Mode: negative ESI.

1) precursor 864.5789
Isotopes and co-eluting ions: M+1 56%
111.868 45
119.877 44
255.233 100 C16H31O2-
312.159 45 C12H27NO6P-
327.234 76 C22H31O2-
Interpretation: Ion formula probably C48H83NO10P-. Class: Glycerophospholipids. It comes off at 14.1 min. Collision energy 40.

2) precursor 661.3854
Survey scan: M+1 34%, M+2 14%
79.957 9
96.116 4
96.960 61 HO4S-
110.050 4
202.954 5
417.192 4
444.494 4
661.385 100 C30H61O13S- (precursor)
Interpretation: Ion formula probably C30H61O13S-. It comes off at 14.2 min. Collision energy 40.
Structure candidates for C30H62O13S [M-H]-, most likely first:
CCCCCCCCCCCCOCCOCCOCCOCCOCCOCCOCCOCCOCCOS(=O)(=O)O, p=0.43
CCCCCCCCCCCCC(CCCCCCCCCCCCCCCCCOOOOOOOOO)OS(=O)(=O)O, p=0.08
other, p=0.49

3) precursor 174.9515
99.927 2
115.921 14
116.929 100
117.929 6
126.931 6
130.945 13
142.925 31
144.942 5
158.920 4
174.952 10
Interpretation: Likely inorganic or metal-containing ion. It comes off at 14.3 min. Collision energy 40.

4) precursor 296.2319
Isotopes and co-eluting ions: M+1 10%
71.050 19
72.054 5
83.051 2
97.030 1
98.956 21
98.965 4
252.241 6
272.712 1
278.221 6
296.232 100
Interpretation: Ion formula C18H31O3-; adduct and structure open. The selected precursor is its M+1 isotope peak. It comes off at 14.2 min. Collision energy 40.

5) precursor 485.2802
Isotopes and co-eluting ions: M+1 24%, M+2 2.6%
53.920 4
79.958 8
95.953 2
96.960 58 HO4S-
122.976 4 C2H3O4S-
485.280 100 C22H45O9S- (precursor)
Interpretation: Tentatively C12-alkyl-5-ethoxy-sulfate, CCCCCCCCCCCCOCCOCCOCCOCCOCCOS(=O)(=O)O or a related isomer (C22H46O9S, [M-H]-). It comes off at 14.1 min. Collision energy 40.
Structure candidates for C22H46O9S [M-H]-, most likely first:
C12-alkyl-5-ethoxy-sulfate, CCCCCCCCCCCCOCCOCCOCCOCCOCCOS(=O)(=O)O, p=0.51
other, p=0.49

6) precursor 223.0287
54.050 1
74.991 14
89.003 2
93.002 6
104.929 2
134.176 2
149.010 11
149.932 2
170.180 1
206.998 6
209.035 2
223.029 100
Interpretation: Ranked ion formulas (unconfirmed): C7H11O6S- 0.84. Top candidate: [M-H]- of C7H12O6S. If C7H11O6S-: fragments: 206.998 C6H7O6S-, 149.010 C4H5O6-, 93.002 C2H5O2S-, 74.991 C2H3OS-. It comes off at 14.2 min. Collision energy 40.

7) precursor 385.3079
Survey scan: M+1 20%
58.030 4
129.104 4 C6H13N2O-
131.083 100 C5H11N2O2-
173.094 24 C7H13N2O3-
385.308 34 C21H41N2O4- (precursor)
Interpretation: [M-H]- of C21H42N2O4; probably 3-hydroxyhexadecanoyl ornithine, CCCCCCCCCCCCCC(O)CC(=O)NC(CCCN)C(=O)O or a near isomer. Class: Carboxylic acids and derivatives. It comes off at 14.2 min. Collision energy 40.
Structure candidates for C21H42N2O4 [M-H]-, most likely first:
3-hydroxyhexadecanoyl ornithine, CCCCCCCCCCCCCC(O)CC(=O)NC(CCCN)C(=O)O, p=0.50
other, p=0.50

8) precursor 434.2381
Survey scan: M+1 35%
79.958 46
80.966 10 HO3S-
106.981 13 C2H3O3S-
124.008 17 C2H6NO3S-
149.987 2 C3H4NO4S-
237.938 2
434.239 100 C24H36NO4S- (precursor)
Interpretation: Tentatively the lipid FA 22:6 amide of taurine (C24H37NO4S, [M-H]-). It comes off at 14.3 min. Collision energy 40.

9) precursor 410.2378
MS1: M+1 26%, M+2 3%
79.958 37
80.965 8 HO3S-
106.981 10 C2H3O3S-
124.008 9 C2H6NO3S-
149.987 1
178.018 1
220.066 1
272.098 1
312.128 1
410.238 100 C22H36NO4S- (precursor)
Interpretation: Tentatively the lipid FA 20:4 amide of taurine (C22H37NO4S, [M-H]-). It comes off at 14.3 min. Collision energy 40.

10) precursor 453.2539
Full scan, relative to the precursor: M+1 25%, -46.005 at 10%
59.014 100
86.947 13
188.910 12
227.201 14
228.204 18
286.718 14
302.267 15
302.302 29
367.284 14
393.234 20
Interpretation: Mass differences fit C2H4O2 to 393.234. It comes off at 14.3 min. Collision energy 40.

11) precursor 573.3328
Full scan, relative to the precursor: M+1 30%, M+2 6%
79.958 9
95.952 3
96.931 1
96.960 58 HO4S-
122.976 2 C2H3O4S-
302.292 4
423.737 2
544.323 1
573.333 100 C26H53O11S- (precursor)
Interpretation: C26H53O11S-; most likely C26H54O11S as [M-H]-. No structure assigned. It comes off at 14.2 min. Collision energy 40.
Structure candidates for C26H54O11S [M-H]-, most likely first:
CCCCCCCCCCCCOCCOCCOCCOCCOCCOCCOCCOS(=O)(=O)O, p=0.46
other, p=0.54

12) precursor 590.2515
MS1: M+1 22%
63.026 14
78.959 63 O3P-
152.996 100
590.248 24 C28H42NNaO9P- (precursor)
Interpretation: Tentatively the lipid LPS 22:6 (C28H44NO9P, [M+Na-2H]-). This ion alone may not settle the call. It comes off at 14.2 min. Collision energy 40.

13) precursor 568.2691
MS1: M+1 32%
78.959 43 O3P-
96.970 5 H2O4P-
152.996 100 C3H6O5P-
171.007 3
481.237 17 C25H38O7P- (C3H5NO2 lost)
568.269 2 C28H43NO9P- (precursor)
Interpretation: Probably LPS 22:6, C28H44NO9P, as [M-H]-. It comes off at 14.2 min. Collision energy 40.

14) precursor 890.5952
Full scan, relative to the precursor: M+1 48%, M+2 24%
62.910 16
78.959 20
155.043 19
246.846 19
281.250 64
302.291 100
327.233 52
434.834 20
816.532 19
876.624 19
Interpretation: Ion formula C50H85NO10P-; adduct and structure open. This scan alone may not settle the call. Some main peaks are unassigned, so the spectrum may be mixed. It comes off at 14.2 min. Collision energy 40.

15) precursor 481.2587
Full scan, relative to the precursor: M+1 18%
78.959 51 O3P-
96.970 7 H2O4P-
152.996 100 C3H6O5P-
154.948 3
171.007 5 C3H8O6P-
253.218 8 C16H29O2-
Interpretation: Probably LPG 16:1, C22H43O9P, as [M-H]-. It comes off at 14.2 min. Collision energy 40.

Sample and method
Species: Mus musculus
Acquired on: Thermo Q Exactive HF hybrid Orbitrap
Genotype: wild type
Strain: C57 (wild-type control for Shank3b)
Material: anterior cingulate cortex
This injection: treatment: WT
Study: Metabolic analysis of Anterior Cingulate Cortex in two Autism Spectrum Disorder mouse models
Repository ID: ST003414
